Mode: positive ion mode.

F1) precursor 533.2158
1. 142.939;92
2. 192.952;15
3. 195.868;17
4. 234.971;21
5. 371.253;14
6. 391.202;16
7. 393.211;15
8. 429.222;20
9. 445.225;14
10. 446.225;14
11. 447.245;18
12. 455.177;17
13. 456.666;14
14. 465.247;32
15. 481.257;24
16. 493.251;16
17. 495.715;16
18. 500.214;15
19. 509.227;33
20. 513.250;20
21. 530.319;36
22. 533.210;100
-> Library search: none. No confident formula. Observed at 5.0 min.

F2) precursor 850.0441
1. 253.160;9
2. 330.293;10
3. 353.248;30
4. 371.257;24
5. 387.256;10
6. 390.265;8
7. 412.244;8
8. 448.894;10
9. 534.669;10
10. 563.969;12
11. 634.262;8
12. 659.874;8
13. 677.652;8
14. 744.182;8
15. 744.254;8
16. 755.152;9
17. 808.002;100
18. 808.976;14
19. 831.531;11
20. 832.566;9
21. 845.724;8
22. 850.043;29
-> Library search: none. No confident formula. Precursor loses C3H6 to 808.002. Observed at 4.5 min.

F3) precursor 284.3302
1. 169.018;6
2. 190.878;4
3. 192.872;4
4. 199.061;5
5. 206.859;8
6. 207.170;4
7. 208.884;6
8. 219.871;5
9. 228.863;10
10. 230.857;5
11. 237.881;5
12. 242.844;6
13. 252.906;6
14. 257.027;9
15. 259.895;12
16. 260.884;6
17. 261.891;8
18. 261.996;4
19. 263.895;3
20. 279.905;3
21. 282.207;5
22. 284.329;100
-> Ion formula probably C19H42N+. A better scan would help confirm this. Observed at 8.2 min.

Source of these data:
Organism or sample type: Mus musculus
MS platform: maXis
Study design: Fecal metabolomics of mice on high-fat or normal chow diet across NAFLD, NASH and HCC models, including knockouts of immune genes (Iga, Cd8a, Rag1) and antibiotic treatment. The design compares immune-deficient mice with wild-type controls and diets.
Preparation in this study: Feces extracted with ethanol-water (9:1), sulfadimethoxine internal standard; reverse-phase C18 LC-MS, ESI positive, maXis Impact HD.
This injection: antibiotics: none; method: reverse phase C18, ESI positive, maXis Impact HD; time: 11 months; strain: C57Bl/6; treatment: high-fat diet; health: NASH, obesity, HCC; material: feces; genotype: wild type; extract: ethanol-water (9:1)
Dataset: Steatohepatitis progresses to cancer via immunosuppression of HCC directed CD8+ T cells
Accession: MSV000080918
